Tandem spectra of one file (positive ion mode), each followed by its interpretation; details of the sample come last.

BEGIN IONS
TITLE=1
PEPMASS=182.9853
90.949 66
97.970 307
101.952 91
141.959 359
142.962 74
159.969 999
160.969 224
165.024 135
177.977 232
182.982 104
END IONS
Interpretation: Reads as inorganic or metal-containing ion. Confidence 0.80. RT = 0.8 min

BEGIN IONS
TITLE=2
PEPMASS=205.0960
146.060 196 C9H8NO+
148.078 81
159.093 128 C10H11N2+ tryptophan immonium
160.097 66
165.113 108
188.071 999 C11H10NO2+
188.216 45
189.076 111
189.087 142
205.095 149 precursor
END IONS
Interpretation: [M+H]+ of C11H12N2O2, probably Tryptophan, NC(Cc1c[nH]c2ccccc12)C(=O)O. Class: Indoles and derivatives. Confidence 0.80. RT = 0.8 min.
Possible structures for C11H12N2O2 [M+H]+ (probability): Tryptophan, NC(Cc1c[nH]c2ccccc12)C(=O)O, p=0.80; none of these, p=0.20

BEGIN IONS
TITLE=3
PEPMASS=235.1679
118.004 90
179.107 120 C11H15O2+
235.169 999 precursor
END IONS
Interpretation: The ion is C15H23O2+. A better scan would help confirm this. Confidence 0.91. RT = 0.9 min

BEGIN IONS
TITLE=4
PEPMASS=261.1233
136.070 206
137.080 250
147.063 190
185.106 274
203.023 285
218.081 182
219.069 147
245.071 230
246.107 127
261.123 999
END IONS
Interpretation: The ion is C14H17N2O3+. A better scan would help confirm this. RT = 1.1 min

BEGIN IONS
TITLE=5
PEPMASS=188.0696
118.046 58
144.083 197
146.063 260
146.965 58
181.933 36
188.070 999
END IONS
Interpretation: The ion is C11H10NO2+. A better scan would help confirm this. RT = 1.3 min

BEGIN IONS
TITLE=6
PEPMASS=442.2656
169.117 124
213.080 160 C4H13N4O6+
230.111 999
231.122 201
245.140 153
261.051 112
277.061 255
332.102 128
361.049 160
END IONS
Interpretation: C20H36N5O6+; most likely C20H35N5O6 as [M+H]+. No structure assigned. A better scan would help confirm this. Confidence 0.75. RT = 1.8 min.
Possible structures for C20H35N5O6 [M+H]+ (probability): CCC(C)C(N)C(=O)NC(C(=O)N1CCCC1C(=O)NC(CC(N)=O)C(=O)O)C(C)C (in silico), p=0.08; CC(C)CC(N)C(=O)NC(C(=O)N1CCCC1C(=O)NC(CC(N)=O)C(=O)O)C(C)C (in silico), p=0.04; none of these, p=0.88

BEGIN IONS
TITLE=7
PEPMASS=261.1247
91.056 25
98.065 31
113.069 41 C5H9N2O+
136.076 109 C8H10NO+
154.042 45
155.080 95 C7H11N2O2+
188.082 42
197.126 63
233.113 38
261.124 999 precursor
END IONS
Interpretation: [M+H]+ of C14H16N2O3; a weak lead is cyclo(tyrosyl-prolyl), O=C1NC(Cc2ccc(O)cc2)C(=O)N2CCCC12 or something close to it. Class: Carboxylic acids and derivatives. A better scan would help confirm this. Confidence 0.54. RT = 1.9 min.
Possible structures for C14H16N2O3 [M+H]+ (probability): cyclo(tyrosyl-prolyl), O=C1NC(Cc2ccc(O)cc2)C(=O)N2CCCC12, p=0.31; none of these, p=0.69

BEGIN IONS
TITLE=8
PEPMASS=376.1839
116.070 803 C5H10NO2+
136.079 392
222.098 220
233.131 884 C18H17+
261.123 794 C14H17N2O3+
263.131 201
274.105 416 C15H16NO4+
279.143 196
280.132 196 C18H18NO2+
376.188 999 precursor
END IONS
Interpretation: [M+H]+ of C19H25N3O5; a weak lead is Pro-Tyr-Pro, O=C(NC(Cc1ccc(O)cc1)C(=O)N1CCCC1C(=O)O)C1CCCN1 or something close to it. A better scan would help confirm this. Confidence 0.69. RT = 1.9 min.
Possible structures for C19H25N3O5 [M+H]+ (probability): Pro-Tyr-Pro, O=C(NC(Cc1ccc(O)cc1)C(=O)N1CCCC1C(=O)O)C1CCCN1, p=0.69; none of these, p=0.31

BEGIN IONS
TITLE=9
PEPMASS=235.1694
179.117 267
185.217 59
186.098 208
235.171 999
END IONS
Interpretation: The ion is C15H23O2+. A better scan would help confirm this. RT = 1.9 min

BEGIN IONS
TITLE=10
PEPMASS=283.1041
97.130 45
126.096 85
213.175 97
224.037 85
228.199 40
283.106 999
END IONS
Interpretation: Tentative composition C14H16N2NaO3+. This ion alone may not settle the call. RT = 2.0 min

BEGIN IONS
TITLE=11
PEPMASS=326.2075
116.022 142
116.073 314
183.150 902 C10H19N2O+
185.162 262 C10H21N2O+
193.131 247
202.071 277
211.142 999 C11H19N2O2+
212.137 374 C10H18N3O2+
223.132 213 C13H19O3+
229.155 441 C11H21N2O3+
END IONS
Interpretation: C16H28N3O4+; most likely C16H27N3O4 as [M+H]+. No structure assigned. A better scan would help confirm this. Confidence 0.72. RT = 2.2 min.
Possible structures for C16H27N3O4 [M+H]+ (probability): Pro-Leu-Pro, CC(C)CC(NC(=O)C1CCCN1)C(=O)N1CCCC1C(=O)O, p=0.19; Pro-Ile-Pro, CCC(C)C(NC(=O)C1CCCN1)C(=O)N1CCCC1C(=O)O, p=0.12; CC(C)C(NC(=O)C1CCN(C(=O)C2CCCN2)CC1)C(=O)O, p=0.03; none of these, p=0.66

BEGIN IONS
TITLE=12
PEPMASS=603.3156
197.002 50
197.134 111
227.108 65
233.132 61 C18H17+
244.132 584 C15H18NO2+
360.191 66
407.200 53 C18H27N6O5+
457.269 51
504.240 62 C24H34N5O7+
603.316 999 precursor
END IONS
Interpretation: [M+H]+ of C29H42N6O8; a weak lead is CC(C)C(N)C(=O)N1CCCC1C(=O)NC(Cc1ccc(O)cc1)C(=O)N1CCCC1C(=O)NC(CCC(N)=O)C(=O)O or something close to it. Class: Polypeptides. A better scan would help confirm this. Confidence 0.59. RT = 2.3 min.
Possible structures for C29H42N6O8 [M+H]+ (probability): CC(C)C(N)C(=O)N1CCCC1C(=O)NC(Cc1ccc(O)cc1)C(=O)N1CCCC1C(=O)NC(CCC(N)=O)C(=O)O, p=0.59; none of these, p=0.41

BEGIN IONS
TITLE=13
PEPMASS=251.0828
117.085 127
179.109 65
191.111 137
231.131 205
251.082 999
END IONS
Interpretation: The ion is C10H16N2NaO2S+. This ion alone may not settle the call. RT = 2.3 min

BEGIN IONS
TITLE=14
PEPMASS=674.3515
198.123 127 C9H16N3O2+
226.111 98
244.096 116 C14H14NO3+
244.129 999
245.132 134
268.173 215
504.241 340
505.254 323
657.180 93
674.350 454 precursor
END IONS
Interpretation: C32H48N7O9+; most likely C32H47N7O9 as [M+H]+. No structure assigned. A better scan would help confirm this. Confidence 0.81. RT = 2.3 min.
Possible structures for C32H47N7O9 [M+H]+ (probability): CC(N)C(=O)NC(C(=O)N1CCCC1C(=O)NC(Cc1ccc(O)cc1)C(=O)N1CCCC1C(=O)NC(CCC(N)=O)C(=O)O)C(C)C, p=0.29; none of these, p=0.71

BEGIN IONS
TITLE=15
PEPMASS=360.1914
116.070 139 C5H10NO2+
117.069 30
167.114 29
217.098 56 C12H13N2O2+
217.135 500 C13H17N2O+
218.139 142
245.128 999 C14H17N2O2+
246.130 182
263.139 346 C14H19N2O3+
360.191 901 precursor
END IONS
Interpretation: [M+H]+ of C19H25N3O4; probably Pro-Phe-Pro, O=C(NC(Cc1ccccc1)C(=O)N1CCCC1C(=O)O)C1CCCN1 or a near isomer. Class: Polypeptides. Confidence 0.71. RT = 2.4 min.
Possible structures for C19H25N3O4 [M+H]+ (probability): Pro-Phe-Pro, O=C(NC(Cc1ccccc1)C(=O)N1CCCC1C(=O)O)C1CCCN1, p=0.71; Phe-Pro-Pro, NC(Cc1ccccc1)C(=O)N1CCCC1C(=O)N1CCCC1C(=O)O, p=0.08; none of these, p=0.21

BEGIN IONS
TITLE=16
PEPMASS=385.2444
101.071 292 C4H9N2O+
155.079 284
215.139 809 C10H19N2O3+
217.114 321
249.100 254
266.127 375
272.163 404
314.165 340
318.154 260
385.243 999 precursor
END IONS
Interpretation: Tentative composition C18H33N4O5+. A better scan would help confirm this. Confidence 0.79. RT = 2.4 min

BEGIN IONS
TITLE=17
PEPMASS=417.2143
127.082 217
155.081 172 C7H11N2O2+
209.041 137
235.128 135 C9H19N2O5+
255.065 159 C15H11O4+
269.126 132
288.110 177 C18H14N3O+
302.142 406
303.171 150 C17H23N2O3+
417.217 999
END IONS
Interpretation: C21H29N4O5+; most likely C21H28N4O5 as [M+H]+. No structure assigned. Class: Polypeptides. A better scan would help confirm this. Confidence 0.91. RT = 2.5 min.
Possible structures for C21H28N4O5 [M+H]+ (probability): NCC(=O)N1CCCC1C(=O)NC(Cc1ccccc1)C(=O)N1CCCC1C(=O)O (in silico), p=0.14; none of these, p=0.86

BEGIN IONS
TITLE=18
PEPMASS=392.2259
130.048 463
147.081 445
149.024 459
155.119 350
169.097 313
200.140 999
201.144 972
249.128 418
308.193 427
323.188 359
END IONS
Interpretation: Fragments with one fitting formula: 155.119 C8H15N2O+. Formula: undetermined. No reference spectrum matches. RT = 2.6 min

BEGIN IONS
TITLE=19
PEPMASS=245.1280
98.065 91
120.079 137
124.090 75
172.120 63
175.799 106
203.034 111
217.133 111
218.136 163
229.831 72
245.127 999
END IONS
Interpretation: Tentative composition C14H17N2O2+. RT = 2.7 min

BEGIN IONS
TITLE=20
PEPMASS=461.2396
150.057 707 C5H12NO2S+
229.156 296
230.167 247
249.097 292 C11H13N4O3+
251.142 299
266.125 999
278.152 351
373.195 265
448.284 251
459.177 452
END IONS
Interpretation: C20H37N4O6S+; most likely C20H36N4O6S as [M+H]+. No structure assigned. Class: Carboxylic acids and derivatives. A better scan would help confirm this. Confidence 0.84. RT = 2.7 min.
Possible structures for C20H36N4O6S [M+H]+ (probability): CCC(C)C(NC(=O)C1CCCN1C(=O)C(CCSC)NC(=O)C(N)C(C)O)C(=O)O (in silico), p=0.10; CSCCC(NC(=O)C(N)C(C)O)C(=O)N1CCCC1C(=O)NC(CC(C)C)C(=O)O (in silico), p=0.05; none of these, p=0.85

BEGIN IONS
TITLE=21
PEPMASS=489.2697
142.946 72
149.048 93
211.147 172 C16H19+
229.154 999 C11H21N2O3+
233.121 74 C8H17N4O4+
245.129 140
261.120 86
263.140 71
483.520 81
489.269 317 precursor
END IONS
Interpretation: [M+H]+ of C25H36N4O6; a weak lead is CC(C)CC(N)C(=O)N1CCCC1C(=O)NC(Cc1ccc(O)cc1)C(=O)N1CCCC1C(=O)O or something close to it. Class: Polypeptides. A better scan would help confirm this. Confidence 0.52. RT = 2.7 min.
Possible structures for C25H36N4O6 [M+H]+ (probability): CC(C)CC(N)C(=O)N1CCCC1C(=O)NC(Cc1ccc(O)cc1)C(=O)N1CCCC1C(=O)O, p=0.30; CCC(C)C(N)C(=O)N1CCCC1C(=O)NC(Cc1ccc(O)cc1)C(=O)N1CCCC1C(=O)O (in silico), p=0.05; none of these, p=0.65

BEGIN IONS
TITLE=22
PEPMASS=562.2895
133.063 312 C9H9O+
185.085 252 C7H13N4S+
185.099 302 C10H17OS+
223.150 257 C14H23S+
229.149 999
230.140 238
257.031 284
360.213 325
460.244 293
562.293 884 precursor
END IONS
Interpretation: C24H44N5O8S+; most likely C24H43N5O8S as [M+H]+. No structure assigned. A better scan would help confirm this. Confidence 0.84. RT = 2.8 min

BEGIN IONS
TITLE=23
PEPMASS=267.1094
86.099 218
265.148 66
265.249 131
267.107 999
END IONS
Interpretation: The ion is C14H16N2NaO2+. This ion alone may not settle the call. RT = 2.8 min

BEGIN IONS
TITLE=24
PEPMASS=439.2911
183.150 263 C10H19N2O+
211.140 180 C6H19N4O4+
212.143 115 C15H18N+
229.153 207 C11H21N2O3+
230.157 89
324.234 115
326.217 52
326.233 52 C18H32NO4+
327.205 42
439.293 999 precursor
END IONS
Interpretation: C22H39N4O5+; most likely C22H38N4O5 as [M+H]+. No structure assigned. Class: Polypeptides. A better scan would help confirm this. Confidence 0.92. RT = 2.9 min

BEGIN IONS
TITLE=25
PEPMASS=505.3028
150.064 129 C7H8N3O+
229.156 999
230.164 135 C14H20N3+
249.159 189 C14H21N2O2+
263.148 97
267.140 109
330.831 129
380.178 82 C18H26N3O6+
447.201 91
503.269 88
END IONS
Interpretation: [M+H]+ of C26H40N4O6; a weak lead is CCC(C)C(NC(=O)C1CCCN1C(=O)C(NC(=O)C(N)Cc1ccc(O)cc1)C(C)CC)C(=O)O or something close to it. A better scan would help confirm this. Confidence 0.52. RT = 3.0 min.
Possible structures for C26H40N4O6 [M+H]+ (probability): CCC(C)C(NC(=O)C1CCCN1C(=O)C(NC(=O)C(N)Cc1ccc(O)cc1)C(C)CC)C(=O)O, p=0.34; CCC(C)C(NC(=O)C1CCCN1C(=O)C(CC(C)C)NC(=O)C(N)Cc1ccc(O)cc1)C(=O)O (in silico), p=0.03; none of these, p=0.63

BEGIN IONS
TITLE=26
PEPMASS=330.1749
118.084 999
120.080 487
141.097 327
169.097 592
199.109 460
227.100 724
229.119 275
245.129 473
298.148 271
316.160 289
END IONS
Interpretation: Neutral losses: CH4O to 298.148. Fragments with one fitting formula: 118.084 C5H12NO2+. Formula: undetermined. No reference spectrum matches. RT = 3.0 min

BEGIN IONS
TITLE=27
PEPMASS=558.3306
171.149 113 C9H19N2O+
263.139 345 C14H19N2O3+
264.152 68 C10H22N3O5+
296.193 71
360.192 999 C19H26N3O4+
361.198 132
362.199 95
416.209 81
556.190 59
558.333 146 precursor
END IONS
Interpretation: [M+H]+ of C29H43N5O6; probably CC(C)C(N)C(=O)NC(C(=O)N1CCCC1C(=O)N1CCCC1C(=O)NC(Cc1ccccc1)C(=O)O)C(C)C or a near isomer. Class: Polypeptides. A better scan would help confirm this. Confidence 0.72. RT = 3.0 min.
Possible structures for C29H43N5O6 [M+H]+ (probability): CC(C)C(N)C(=O)NC(C(=O)N1CCCC1C(=O)N1CCCC1C(=O)NC(Cc1ccccc1)C(=O)O)C(C)C, p=0.72; none of these, p=0.28

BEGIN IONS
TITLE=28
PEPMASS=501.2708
95.010 187
169.129 202
197.093 279
215.139 205
226.111 213
230.114 999 C10H12N7+
272.159 402 C13H18N7+
280.169 176 C19H22NO+
292.122 168
468.252 223
END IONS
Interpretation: Tentative composition C27H33N8O2+. A better scan would help confirm this. Confidence 0.72. RT = 3.1 min.
Possible structures for C27H32N8O2 [M+H]+ (probability): CCc1nc(N)nc(N)c1-c1ccc(OCCCOc2ccc(-c3c(N)nc(N)nc3CC)cc2)cc1, p=0.24; none of these, p=0.76

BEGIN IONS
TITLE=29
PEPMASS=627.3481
217.108 251
229.165 238 C10H21N4O2+
245.130 251
252.111 238
263.127 207
266.103 217
276.161 217
278.151 251
288.138 241 C20H18NO+
383.233 999
END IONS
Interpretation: C32H47N6O7+; most likely C32H46N6O7 as [M+H]+. No structure assigned. Confidence 0.70. RT = 3.2 min.
Possible structures for C32H46N6O7 [M+H]+ (probability): Isoleucine, L-prolyl-phenylalanyl-prolylglycyl-prolyl-, CCC(C)C(NC(=O)C1CCCN1C(=O)CNC(=O)C1CCCN1C(=O)C(Cc1ccccc1)NC(=O)C1CCCN1)C(=O)O, p=0.38; none of these, p=0.62

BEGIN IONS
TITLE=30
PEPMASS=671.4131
195.111 62 C10H15N2O2+
217.132 76 C13H17N2O+
245.130 83
279.168 61
360.191 58
376.223 136
473.276 999 C25H37N4O5+
474.277 243
475.285 60
671.413 421 precursor
END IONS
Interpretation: [M+H]+ of C35H54N6O7; a weak lead is CC(C)CC(NC(=O)C(Cc1ccccc1)NC(=O)C1CCCN1C(=O)C1CCCN1C(=O)C(NC(=O)C(N)C(C)C)C(C)C)C(=O)O or something close to it. Class: Polypeptides. Confidence 0.58. RT = 3.6 min.
Possible structures for C35H54N6O7 [M+H]+ (probability): CC(C)CC(NC(=O)C(Cc1ccccc1)NC(=O)C1CCCN1C(=O)C1CCCN1C(=O)C(NC(=O)C(N)C(C)C)C(C)C)C(=O)O, p=0.58; CCC(C)C(NC(=O)C(Cc1ccccc1)NC(=O)C1CCCN1C(=O)C1CCCN1C(=O)C(NC(=O)C(N)C(C)C)C(C)C)C(=O)O (in silico), p=0.05; none of these, p=0.37

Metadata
Species: Staphylococcus aureus
Instrument: maXis
Preparation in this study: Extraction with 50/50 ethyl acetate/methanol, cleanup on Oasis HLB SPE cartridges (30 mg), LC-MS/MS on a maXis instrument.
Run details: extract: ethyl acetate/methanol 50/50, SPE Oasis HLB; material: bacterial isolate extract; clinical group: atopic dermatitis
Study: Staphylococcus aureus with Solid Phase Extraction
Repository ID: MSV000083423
